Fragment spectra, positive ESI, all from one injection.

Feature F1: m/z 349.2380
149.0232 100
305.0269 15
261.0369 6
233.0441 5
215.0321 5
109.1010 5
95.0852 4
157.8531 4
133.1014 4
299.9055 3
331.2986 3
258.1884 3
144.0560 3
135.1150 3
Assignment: Ion C21H33O4+, likely [M+H]+ of C21H32O4; structure open. This scan alone may not settle the call. RT = 22.5 min.
Peaks:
- 95.0852 C7H11+
- 109.1010 C8H13+
- 149.0232 C8H5O3+

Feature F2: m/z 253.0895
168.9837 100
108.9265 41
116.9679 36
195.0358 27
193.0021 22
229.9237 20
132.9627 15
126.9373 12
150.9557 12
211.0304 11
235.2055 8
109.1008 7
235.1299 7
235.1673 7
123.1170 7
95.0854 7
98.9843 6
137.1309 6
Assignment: Low-mass fragments fit 123.1170 C9H15+, 109.1008 C8H13+, 95.0854 C7H11+. No formula scored well. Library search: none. RT = 22.6 min

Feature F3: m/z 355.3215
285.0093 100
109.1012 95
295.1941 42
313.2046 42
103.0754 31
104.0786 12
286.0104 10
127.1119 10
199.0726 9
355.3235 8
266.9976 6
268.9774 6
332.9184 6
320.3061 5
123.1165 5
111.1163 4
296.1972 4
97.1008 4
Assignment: Low-mass fragments fit 127.1119 C8H15O+, 109.1012 C8H13+, 103.0754 C5H11O2+. No formula scored well. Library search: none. RT = 22.7 min

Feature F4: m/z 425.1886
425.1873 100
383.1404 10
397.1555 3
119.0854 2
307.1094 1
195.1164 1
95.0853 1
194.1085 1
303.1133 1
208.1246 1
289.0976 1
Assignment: Losses from the precursor: C3H6 to 383.1404. Low-mass fragments fit 119.0854 C9H11+, 95.0853 C7H11+. Candidate ion formulas, none certain: C24H26FN2O4+ 0.10. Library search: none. RT = 22.7 min

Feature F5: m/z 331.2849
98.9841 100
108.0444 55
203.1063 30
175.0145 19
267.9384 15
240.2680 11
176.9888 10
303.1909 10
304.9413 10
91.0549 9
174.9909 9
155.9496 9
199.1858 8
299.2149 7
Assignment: Ion formula probably C19H39O4+. This scan alone may not settle the call. RT = 22.8 min

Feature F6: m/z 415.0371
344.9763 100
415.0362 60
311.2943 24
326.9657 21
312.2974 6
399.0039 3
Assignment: Likely inorganic or metal-containing ion. RT = 23.0 min

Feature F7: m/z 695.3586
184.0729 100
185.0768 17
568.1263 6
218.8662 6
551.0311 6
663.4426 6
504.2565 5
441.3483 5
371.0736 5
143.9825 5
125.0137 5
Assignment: Ion formula probably C35H57N2O8P2+. Another ion of the same compound would help confirm this. RT = 23.2 min.
Peaks:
- 184.0729 C5H15NO4P+

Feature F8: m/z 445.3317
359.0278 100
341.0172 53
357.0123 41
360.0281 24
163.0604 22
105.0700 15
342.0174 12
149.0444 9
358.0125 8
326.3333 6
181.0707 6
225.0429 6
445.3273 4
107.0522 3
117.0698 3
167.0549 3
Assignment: Likely siloxane background ion. RT = 23.2 min

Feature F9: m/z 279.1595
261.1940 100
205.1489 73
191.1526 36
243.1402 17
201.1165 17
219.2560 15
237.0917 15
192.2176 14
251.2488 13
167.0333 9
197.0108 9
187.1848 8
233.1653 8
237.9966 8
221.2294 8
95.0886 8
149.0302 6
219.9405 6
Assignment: Composition C16H23O4+; not identified further. This scan alone may not settle the call. RT = 23.3 min

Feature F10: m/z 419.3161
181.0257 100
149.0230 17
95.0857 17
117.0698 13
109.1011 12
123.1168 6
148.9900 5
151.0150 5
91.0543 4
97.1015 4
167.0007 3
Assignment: Ion C26H43O4+, likely [M+H]+ of C26H42O4; structure open. Some main peaks are unassigned, so the spectrum may be mixed. RT = 23.3 min

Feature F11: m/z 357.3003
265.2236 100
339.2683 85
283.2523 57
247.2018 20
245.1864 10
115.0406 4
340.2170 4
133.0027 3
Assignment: Composition C21H41O4+; not identified further. This scan alone may not settle the call. Some main peaks are unassigned, so the spectrum may be mixed. RT = 23.4 min

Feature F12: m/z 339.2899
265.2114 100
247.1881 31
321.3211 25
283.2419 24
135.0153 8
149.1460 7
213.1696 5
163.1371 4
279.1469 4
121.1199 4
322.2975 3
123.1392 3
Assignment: Composition C21H39O3+; not identified further. This scan alone may not settle the call. Some main peaks are unassigned, so the spectrum may be mixed. RT = 23.4 min

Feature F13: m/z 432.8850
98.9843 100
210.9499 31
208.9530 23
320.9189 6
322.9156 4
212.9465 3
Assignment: Likely inorganic or metal-containing ion. RT = 23.7 min

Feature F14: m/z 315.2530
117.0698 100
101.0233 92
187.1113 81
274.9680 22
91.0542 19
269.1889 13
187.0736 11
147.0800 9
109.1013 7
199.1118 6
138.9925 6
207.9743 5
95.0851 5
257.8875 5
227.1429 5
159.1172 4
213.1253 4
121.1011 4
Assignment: Ion formula probably C18H35O4+. This spectrum alone may not be enough to confirm it. RT = 23.7 min.
Peaks:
- 91.0542 C7H7+
- 95.0851 C7H11+
- 101.0233 C4H5O3+
- 109.1013 C8H13+
- 117.0698 C9H9+
- 147.0800 C10H11O+
- 159.1172 C12H15+

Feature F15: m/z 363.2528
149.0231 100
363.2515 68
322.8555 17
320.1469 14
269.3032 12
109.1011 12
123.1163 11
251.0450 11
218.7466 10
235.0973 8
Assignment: Ion C22H35O4+, likely [M+H]+ of C22H34O4; structure open. RT = 23.7 min.
Peaks:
- 109.1011 C8H13+
- 123.1163 C9H15+
- 149.0231 C8H5O3+
- 235.0973 C13H15O4+
- 363.2515 precursor
Possible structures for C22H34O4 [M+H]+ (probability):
- 0.14 Diheptyl phthalate, CCCCCCCOC(=O)c1ccccc1C(=O)OCCCCCCC
- 0.08 Diisoheptyl phthalate, CC(C)CCCCOC(=O)c1ccccc1C(=O)OCCCCC(C)C
- 0.03 2-(12-methyltridecoxycarbonyl)benzoic acid, CC(C)CCCCCCCCCCCOC(=O)c1ccccc1C(=O)O
- 0.75 none of these

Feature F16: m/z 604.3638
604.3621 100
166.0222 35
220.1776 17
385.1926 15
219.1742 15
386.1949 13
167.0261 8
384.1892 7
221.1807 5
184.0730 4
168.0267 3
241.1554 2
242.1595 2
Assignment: Ion formula probably C34H49N3NaO5+. The selected precursor is its M+2 isotope peak. RT = 23.9 min

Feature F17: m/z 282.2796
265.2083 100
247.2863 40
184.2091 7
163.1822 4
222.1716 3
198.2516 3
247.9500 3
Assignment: Ion formula probably C18H36NO+. Some main peaks are unassigned, so the spectrum may be mixed. RT = 24.0 min

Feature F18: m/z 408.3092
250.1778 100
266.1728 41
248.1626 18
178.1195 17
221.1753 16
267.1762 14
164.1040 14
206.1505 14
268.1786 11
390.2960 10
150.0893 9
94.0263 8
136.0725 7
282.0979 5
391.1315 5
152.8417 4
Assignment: Ion formula probably C22H43NNaO4+. RT = 24.4 min.
Peaks:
- 94.0263 C3H5NNaO+
- 136.0725 C6H11NNaO+
- 150.0893 C7H13NNaO+
- 164.1040 C8H15NNaO+
- 178.1195 C9H17NNaO+
- 221.1753 C11H25O4+
- 248.1626 C13H23NNaO2+
- 250.1778 C13H25NNaO2+
- 266.1728 C13H25NNaO3+

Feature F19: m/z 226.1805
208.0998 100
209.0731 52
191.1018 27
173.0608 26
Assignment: Ion formula probably C13H24NO2+. This scan alone may not settle the call. Some main peaks are unassigned, so the spectrum may be mixed. RT = 24.4 min

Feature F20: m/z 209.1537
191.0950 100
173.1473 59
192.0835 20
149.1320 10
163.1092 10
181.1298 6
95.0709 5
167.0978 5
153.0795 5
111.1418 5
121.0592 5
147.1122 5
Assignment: Composition C13H21O2+; not identified further. This scan alone may not settle the call. Some main peaks are unassigned, so the spectrum may be mixed. RT = 24.6 min

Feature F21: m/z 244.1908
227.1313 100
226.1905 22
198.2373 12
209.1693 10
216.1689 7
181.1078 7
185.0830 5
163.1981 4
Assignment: Composition C13H26NO3+; not identified further. This scan alone may not settle the call. Some main peaks are unassigned, so the spectrum may be mixed. RT = 24.7 min

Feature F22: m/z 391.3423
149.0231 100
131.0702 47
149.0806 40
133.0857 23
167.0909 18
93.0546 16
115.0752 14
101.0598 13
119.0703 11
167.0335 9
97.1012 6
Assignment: Ion C22H47O5+, likely [M+H]+ of C22H46O5; structure open. RT = 24.8 min.
Peaks:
- 93.0546 C3H9O3+
- 97.1012 C7H13+
- 101.0598 C5H9O2+
- 115.0752 C6H11O2+
- 119.0703 C5H11O3+
- 131.0702 C6H11O3+
- 149.0806 C6H13O4+
- 167.0909 C6H15O5+
Possible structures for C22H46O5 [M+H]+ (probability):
- 0.28 CC(C)CCCC(C)CCCC(C)CCCOCC(O)COCC(O)CO
- 0.13 3-(3-hexadecoxy-2-hydroxypropoxy)propane-1,2-diol, CCCCCCCCCCCCCCCCOCC(O)COCC(O)CO
- 0.07 CCCCC(CC)COCC(O)COCC(O)COCC(CC)CCCC
- 0.52 none of these

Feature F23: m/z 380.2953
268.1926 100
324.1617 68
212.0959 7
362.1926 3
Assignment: Composition C26H38NO+; not identified further. This scan alone may not settle the call. RT = 24.9 min

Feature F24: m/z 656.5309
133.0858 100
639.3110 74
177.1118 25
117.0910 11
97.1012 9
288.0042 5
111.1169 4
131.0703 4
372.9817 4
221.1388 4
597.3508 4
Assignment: Tentatively CCCCCCCCCCCCCCCCOCCOCCOCCOCCOCCOCCOCCOCCOCCO or a related isomer (C34H70O10, [M+NH4]+). Likely class: Organooxygen compounds. RT = 25.3 min.
Peaks:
- 97.1012 C7H13+
- 111.1169 C8H15+
- 117.0910 C6H13O2+
- 131.0703 C6H11O3+
Possible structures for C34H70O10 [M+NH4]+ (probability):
- 0.58 CCCCCCCCCCCCCCCCOCCOCCOCCOCCOCCOCCOCCOCCOCCO
- 0.42 none of these

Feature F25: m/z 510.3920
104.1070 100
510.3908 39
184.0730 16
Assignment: Probably LPC O-18:0, C26H56NO6P, as [M+H]+. RT = 25.3 min.
Peaks:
- 104.1070 C5H14NO+
- 184.0730 C5H15NO4P+
- 510.3908 precursor

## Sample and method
Sample origin: Homo sapiens
Acquired on: LTQ Orbitrap Velos
Run details: strain: Calu-3; material: cultured lung cells, lipid extract; extract: MPLEx chloroform/methanol, organic phase (lipids); time: 7 h; method: lipidomics LC-MS/MS, positive mode, C18 column, LTQ Orbitrap Velos; treatment: mock infection
Title: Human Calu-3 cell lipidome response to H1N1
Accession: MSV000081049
